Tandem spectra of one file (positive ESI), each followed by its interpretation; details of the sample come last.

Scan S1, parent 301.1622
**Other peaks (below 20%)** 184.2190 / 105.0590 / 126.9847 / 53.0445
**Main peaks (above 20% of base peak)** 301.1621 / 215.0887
Formula candidates: C19H25OS+ (38% of fragment height). Elutes at 25.6 min.

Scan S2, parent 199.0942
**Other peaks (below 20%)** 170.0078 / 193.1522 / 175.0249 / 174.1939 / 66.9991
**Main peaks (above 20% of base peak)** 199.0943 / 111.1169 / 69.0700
By mass alone: 69.0700 C5H9+. Elutes at 25.8 min.

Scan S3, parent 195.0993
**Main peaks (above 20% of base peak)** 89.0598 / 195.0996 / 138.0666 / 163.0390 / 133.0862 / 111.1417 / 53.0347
By mass alone: 138.0666 C6H8N3O+, 133.0862 C6H13O3+, 89.0598 C4H9O2+. Elutes at 25.8 min.

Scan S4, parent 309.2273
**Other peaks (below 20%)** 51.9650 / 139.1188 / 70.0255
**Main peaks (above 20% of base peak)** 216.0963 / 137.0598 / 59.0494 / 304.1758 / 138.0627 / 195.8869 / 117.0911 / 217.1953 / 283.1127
By mass alone: 117.0911 C6H13O2+, 59.0494 C3H7O+. Elutes at 25.8 min.

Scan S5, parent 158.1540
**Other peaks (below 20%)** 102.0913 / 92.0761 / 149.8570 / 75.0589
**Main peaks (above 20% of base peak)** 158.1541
C9H20NO+; most likely C9H19NO as [M+H]+. No structure assigned. (p = 0.90). Elutes at 25.8 min.
Peaks: 158.1541 C9H20NO+ (precursor); 102.0913 C5H12NO+ (C4H8 lost)

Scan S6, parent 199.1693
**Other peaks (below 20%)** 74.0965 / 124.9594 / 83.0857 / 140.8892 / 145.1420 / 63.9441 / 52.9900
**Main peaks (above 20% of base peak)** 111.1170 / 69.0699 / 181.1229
C12H23O2+; most likely C12H22O2 as [M+H]+. No structure assigned. This scan alone may not settle the call. (p = 0.78). Elutes at 26.0 min.
Peaks: 111.1170 C8H15+ (C4H8O2 lost); 83.0857 C6H11+; 69.0699 C5H9+

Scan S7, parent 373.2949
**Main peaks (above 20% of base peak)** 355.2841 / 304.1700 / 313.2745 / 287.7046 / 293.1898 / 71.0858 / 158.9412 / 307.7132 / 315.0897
Best ion formula, uncertain: C21H41O5+. Elutes at 26.0 min.

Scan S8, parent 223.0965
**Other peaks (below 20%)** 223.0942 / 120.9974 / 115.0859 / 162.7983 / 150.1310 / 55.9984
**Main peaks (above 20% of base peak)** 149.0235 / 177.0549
Tentatively Diethyl phthalate, CCOC(=O)c1ccccc1C(=O)OCC (C12H14O4, [M+H]+). (p = 0.61). Elutes at 26.2 min.
Possible structures for C12H14O4 [M+H]+ (probability): Diethyl phthalate, CCOC(=O)c1ccccc1C(=O)OCC 0.61; not listed 0.39
Peaks: 223.0942 C12H15O4+ (precursor); 177.0549 C10H9O3+ (C2H6O lost); 149.0235 C8H5O3+ (C4H10O lost)

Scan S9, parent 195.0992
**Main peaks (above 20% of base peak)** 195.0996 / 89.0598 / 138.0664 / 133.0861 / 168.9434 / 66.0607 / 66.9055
By mass alone: 138.0664 C6H8N3O+, 133.0861 C6H13O3+, 89.0598 C4H9O2+. Elutes at 26.5 min.

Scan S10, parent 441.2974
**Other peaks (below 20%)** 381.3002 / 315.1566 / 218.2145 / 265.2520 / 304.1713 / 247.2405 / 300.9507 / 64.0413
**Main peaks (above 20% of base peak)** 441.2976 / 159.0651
Tentatively Diisononyl phthalate, CC(C)CCCCCCOC(=O)c1ccccc1C(=O)OCCCCCCC(C)C or a related isomer (C26H42O4, [M+Na]+). Another ion of the same compound would help confirm this. (p = 0.54). Elutes at 26.5 min.
Peaks: 441.2976 C26H42NaO4+ (precursor); 381.3002 C23H41O4+ (C3HNa lost); 315.1566 C17H24NaO4+; 265.2520 C18H33O+; 159.0651 C7H11O4+

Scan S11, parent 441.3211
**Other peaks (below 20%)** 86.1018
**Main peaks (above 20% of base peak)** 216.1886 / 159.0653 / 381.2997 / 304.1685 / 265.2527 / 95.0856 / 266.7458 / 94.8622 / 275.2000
Best ion formula, uncertain: C25H45O6+. Elutes at 26.5 min.

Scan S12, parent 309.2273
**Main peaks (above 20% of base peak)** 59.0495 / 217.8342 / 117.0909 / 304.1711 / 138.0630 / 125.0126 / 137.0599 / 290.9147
Likely PPG (5), CC(O)COC(C)COC(C)COC(C)COC(C)CO (C15H32O6, [M+H]+). Elutes at 26.7 min.

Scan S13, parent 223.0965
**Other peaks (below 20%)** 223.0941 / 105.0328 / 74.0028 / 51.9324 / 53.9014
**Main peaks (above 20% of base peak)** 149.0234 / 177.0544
Tentatively Diethyl phthalate, CCOC(=O)c1ccccc1C(=O)OCC (C12H14O4, [M+H]+). (p = 0.61). Elutes at 27.0 min.
Possible structures for C12H14O4 [M+H]+ (probability): Diethyl phthalate, CCOC(=O)c1ccccc1C(=O)OCC 0.61; Monobutyl phthalate, CCCCOC(=O)c1ccccc1C(=O)O 0.03; not listed 0.36
Peaks: 223.0941 C12H15O4+ (precursor); 177.0544 C10H9O3+ (C2H6O lost); 149.0234 C8H5O3+ (C4H10O lost); 105.0328 C7H5O+

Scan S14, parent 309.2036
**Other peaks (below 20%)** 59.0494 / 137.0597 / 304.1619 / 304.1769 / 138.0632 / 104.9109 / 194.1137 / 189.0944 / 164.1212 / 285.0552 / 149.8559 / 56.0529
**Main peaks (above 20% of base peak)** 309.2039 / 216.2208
By mass alone: 59.0494 C3H7O+. Elutes at 27.1 min.

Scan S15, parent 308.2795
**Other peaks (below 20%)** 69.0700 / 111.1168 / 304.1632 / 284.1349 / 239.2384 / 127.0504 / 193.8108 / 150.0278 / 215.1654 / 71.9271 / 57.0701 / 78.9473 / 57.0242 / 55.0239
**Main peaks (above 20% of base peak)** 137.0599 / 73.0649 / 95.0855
By mass alone: 95.0855 C7H11+, 73.0649 C4H9O+, 69.0700 C5H9+, 57.0701 C4H9+. Elutes at 27.1 min.

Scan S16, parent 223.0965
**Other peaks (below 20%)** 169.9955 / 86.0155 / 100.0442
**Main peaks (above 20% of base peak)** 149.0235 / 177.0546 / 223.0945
Tentatively Diethyl phthalate, CCOC(=O)c1ccccc1C(=O)OCC or a related isomer (C12H14O4, [M+H]+). (p = 0.52). Elutes at 27.3 min.
Possible structures for C12H14O4 [M+H]+ (probability): Diethyl phthalate, CCOC(=O)c1ccccc1C(=O)OCC 0.48; not listed 0.52
Peaks: 223.0945 C12H15O4+ (precursor); 177.0546 C10H9O3+ (C2H6O lost); 149.0235 C8H5O3+ (C4H10O lost)

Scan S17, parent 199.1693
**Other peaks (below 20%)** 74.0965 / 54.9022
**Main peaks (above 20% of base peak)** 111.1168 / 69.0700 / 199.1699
The ion is C12H23O2+. This scan alone may not settle the call. (p = 0.97). Elutes at 27.5 min.
Peaks: 199.1699 C12H23O2+ (precursor); 111.1168 C8H15+ (C4H8O2 lost); 69.0700 C5H9+

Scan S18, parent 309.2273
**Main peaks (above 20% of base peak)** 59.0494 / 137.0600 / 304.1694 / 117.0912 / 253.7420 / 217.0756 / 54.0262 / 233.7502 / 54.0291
Likely PPG (5), CC(O)COC(C)COC(C)COC(C)COC(C)CO (C15H32O6, [M+H]+). Elutes at 27.5 min.

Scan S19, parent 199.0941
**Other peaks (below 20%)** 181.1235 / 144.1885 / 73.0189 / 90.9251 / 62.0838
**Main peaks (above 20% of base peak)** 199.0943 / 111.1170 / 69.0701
By mass alone: 69.0701 C5H9+. Elutes at 27.5 min.

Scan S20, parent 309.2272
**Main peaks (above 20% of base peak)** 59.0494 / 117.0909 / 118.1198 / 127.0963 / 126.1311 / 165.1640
Likely PPG (5), CC(O)COC(C)COC(C)COC(C)COC(C)CO (C15H32O6, [M+H]+). (p = 0.82). Elutes at 27.9 min.
Possible structures for C15H32O6 [M+H]+ (probability): PPG (5), CC(O)COC(C)COC(C)COC(C)COC(C)CO 0.82; CC(O)COC(C)COCC(C)OCC(C)OCC(C)O 0.05; not listed 0.13
Peaks: 165.1640 C12H21+; 117.0909 C6H13O2+; 59.0494 C3H7O+

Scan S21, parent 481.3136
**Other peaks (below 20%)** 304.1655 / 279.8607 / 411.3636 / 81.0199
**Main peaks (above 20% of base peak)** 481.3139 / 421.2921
Precursor loses C2H4O2 to 421.2921. Elutes at 28.2 min.

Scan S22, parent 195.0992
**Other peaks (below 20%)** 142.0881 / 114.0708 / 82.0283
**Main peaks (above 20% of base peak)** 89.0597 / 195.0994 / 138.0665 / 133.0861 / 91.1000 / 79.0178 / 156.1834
By mass alone: 138.0665 C6H8N3O+, 133.0861 C6H13O3+, 89.0597 C4H9O2+. Elutes at 28.3 min.

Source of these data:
Mass spectrometer: Q Exactive HF
Study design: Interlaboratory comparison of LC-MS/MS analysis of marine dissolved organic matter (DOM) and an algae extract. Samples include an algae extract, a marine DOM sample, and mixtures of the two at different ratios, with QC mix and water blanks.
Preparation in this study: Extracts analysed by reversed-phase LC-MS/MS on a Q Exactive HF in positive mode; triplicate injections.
Method: positive mode LC-MS/MS, Q Exactive HF
Run type: pooled QC
Study: DOM Interlab-LCMS 2021 - Lab24
Accession: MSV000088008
